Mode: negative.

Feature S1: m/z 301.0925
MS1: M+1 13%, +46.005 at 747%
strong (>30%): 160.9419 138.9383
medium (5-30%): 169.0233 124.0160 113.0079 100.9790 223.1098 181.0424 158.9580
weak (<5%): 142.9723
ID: Ion formula probably C13H17O8-. This ion alone may not settle the call. Some main peaks are unassigned, so the spectrum may be mixed. RT 28.3 min. Energy setting: 35.

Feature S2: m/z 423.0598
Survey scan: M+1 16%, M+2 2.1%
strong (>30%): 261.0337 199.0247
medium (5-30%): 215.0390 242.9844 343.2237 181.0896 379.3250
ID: Composition C15H19O12S-; not identified further. This scan alone may not settle the call. Some main peaks are unassigned, so the spectrum may be mixed. RT 28.3 min. Energy setting: 35.

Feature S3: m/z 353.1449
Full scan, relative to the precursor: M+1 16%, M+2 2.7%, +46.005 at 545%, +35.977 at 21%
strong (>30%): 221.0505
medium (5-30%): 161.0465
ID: Ion formula probably C14H25O10-. This scan alone may not settle the call. RT 28.3 min. Energy setting: 35.

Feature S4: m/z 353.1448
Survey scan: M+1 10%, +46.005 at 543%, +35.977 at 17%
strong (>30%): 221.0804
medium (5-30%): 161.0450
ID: Ion formula probably C14H25O10-. This scan alone may not settle the call. RT 28.4 min. Energy setting: 35.

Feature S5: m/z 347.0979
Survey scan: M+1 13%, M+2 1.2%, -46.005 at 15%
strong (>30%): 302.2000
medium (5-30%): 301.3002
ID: Ion formula probably C14H19O10-. This scan alone may not settle the call. Some main peaks are unassigned, so the spectrum may be mixed. RT 28.4 min. Energy setting: 35.

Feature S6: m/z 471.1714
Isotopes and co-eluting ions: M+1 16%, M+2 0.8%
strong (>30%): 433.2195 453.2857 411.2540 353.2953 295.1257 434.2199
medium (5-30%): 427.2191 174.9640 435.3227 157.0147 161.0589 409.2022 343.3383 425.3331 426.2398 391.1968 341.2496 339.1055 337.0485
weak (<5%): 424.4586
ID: Ion formula probably C18H31O14-. Some main peaks are unassigned, so the spectrum may be mixed. RT 28.4 min. Energy setting: 35.

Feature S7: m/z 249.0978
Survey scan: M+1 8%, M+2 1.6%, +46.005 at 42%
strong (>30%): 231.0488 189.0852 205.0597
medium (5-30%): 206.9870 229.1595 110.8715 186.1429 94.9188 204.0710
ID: Ion formula probably C10H17O7-. Some main peaks are unassigned, so the spectrum may be mixed. RT 28.6 min. Energy setting: 35.

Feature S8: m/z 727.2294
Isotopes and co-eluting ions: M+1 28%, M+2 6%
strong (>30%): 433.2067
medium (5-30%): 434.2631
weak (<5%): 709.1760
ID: Candidate ion formulas, none certain: C23H44N4O20P-, score 0.74. RT 28.6 min. Energy setting: 35.

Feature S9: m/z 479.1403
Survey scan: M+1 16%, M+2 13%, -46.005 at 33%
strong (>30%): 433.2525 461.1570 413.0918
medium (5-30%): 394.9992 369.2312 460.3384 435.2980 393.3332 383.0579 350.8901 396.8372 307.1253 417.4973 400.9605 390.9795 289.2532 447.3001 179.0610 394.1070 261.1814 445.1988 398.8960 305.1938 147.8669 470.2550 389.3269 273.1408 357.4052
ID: Ion formula probably C19H27O14-. This ion alone may not settle the call. Some main peaks are unassigned, so the spectrum may be mixed. RT 28.8 min. Energy setting: 35.

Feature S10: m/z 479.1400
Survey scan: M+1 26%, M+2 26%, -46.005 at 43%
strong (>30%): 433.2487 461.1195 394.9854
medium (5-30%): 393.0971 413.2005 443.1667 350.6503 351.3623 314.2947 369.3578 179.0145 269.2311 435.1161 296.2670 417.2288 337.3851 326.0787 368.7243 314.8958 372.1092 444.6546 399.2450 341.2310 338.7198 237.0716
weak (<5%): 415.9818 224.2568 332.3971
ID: Ion formula probably C19H27O14-. This ion alone may not settle the call. Some main peaks are unassigned, so the spectrum may be mixed. RT 28.8 min. Energy setting: 35.

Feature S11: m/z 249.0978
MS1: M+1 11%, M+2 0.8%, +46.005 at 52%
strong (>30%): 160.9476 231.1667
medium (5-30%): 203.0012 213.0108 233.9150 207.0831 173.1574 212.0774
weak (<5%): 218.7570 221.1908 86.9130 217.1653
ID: Ion formula probably C10H17O7-. Some main peaks are unassigned, so the spectrum may be mixed. RT 29.0 min. Energy setting: 35.

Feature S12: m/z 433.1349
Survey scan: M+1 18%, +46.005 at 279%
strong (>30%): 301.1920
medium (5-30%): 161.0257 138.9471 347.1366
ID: Ion formula probably C18H25O12-. This scan alone may not settle the call. Some main peaks are unassigned, so the spectrum may be mixed. RT 29.1 min. Energy setting: 35.

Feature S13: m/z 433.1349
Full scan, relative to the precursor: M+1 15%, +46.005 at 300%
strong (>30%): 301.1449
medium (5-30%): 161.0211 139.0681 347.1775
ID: Ion formula probably C18H25O12-. This scan alone may not settle the call. Some main peaks are unassigned, so the spectrum may be mixed. RT 29.2 min. Energy setting: 35.

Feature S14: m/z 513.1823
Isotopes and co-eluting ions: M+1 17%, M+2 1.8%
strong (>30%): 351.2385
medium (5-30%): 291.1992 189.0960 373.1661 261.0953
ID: Composition C20H33O15-; not identified further. This scan alone may not settle the call. Some main peaks are unassigned, so the spectrum may be mixed. RT 29.2 min. Energy setting: 35.

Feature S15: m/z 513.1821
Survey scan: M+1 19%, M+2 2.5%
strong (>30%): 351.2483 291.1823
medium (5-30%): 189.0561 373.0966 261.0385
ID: Composition C20H33O15-; not identified further. This scan alone may not settle the call. Some main peaks are unassigned, so the spectrum may be mixed. RT 29.2 min. Energy setting: 35.

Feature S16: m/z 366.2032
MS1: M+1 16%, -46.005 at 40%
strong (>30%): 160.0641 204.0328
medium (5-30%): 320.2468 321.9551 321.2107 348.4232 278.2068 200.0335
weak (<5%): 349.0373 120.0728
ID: Candidate ion formulas, none certain: C18H28N3O5-, score 0.09. RT 29.2 min. Energy setting: 35.

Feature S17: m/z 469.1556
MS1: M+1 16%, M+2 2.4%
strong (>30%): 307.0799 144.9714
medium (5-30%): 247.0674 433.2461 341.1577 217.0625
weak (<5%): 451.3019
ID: Candidate ion formulas, none certain: C23H25N4O5S-, score 0.13. RT 29.3 min. Energy setting: 35.

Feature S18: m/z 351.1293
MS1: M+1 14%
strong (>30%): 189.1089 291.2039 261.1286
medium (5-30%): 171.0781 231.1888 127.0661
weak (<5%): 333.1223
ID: Ion formula probably C14H23O10-. This scan alone may not settle the call. Some main peaks are unassigned, so the spectrum may be mixed. RT 29.3 min. Energy setting: 35.

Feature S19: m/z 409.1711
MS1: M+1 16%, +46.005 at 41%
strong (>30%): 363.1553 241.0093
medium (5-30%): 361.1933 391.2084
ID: Composition C17H29O11-; not identified further. This scan alone may not settle the call. Some main peaks are unassigned, so the spectrum may be mixed. RT 29.4 min. Energy setting: 35.

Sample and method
Listed for the study as a whole: Petroselinum crispum, blank sample
Acquired on: LTQ-FT (Thermo Fisher Scientific)
This injection: organism: Petroselinum crispum; treatment: cultivation shelf grown; cultivar: Paramount; tissue: root
Dataset: LC-MS analysis of parsley
Accession: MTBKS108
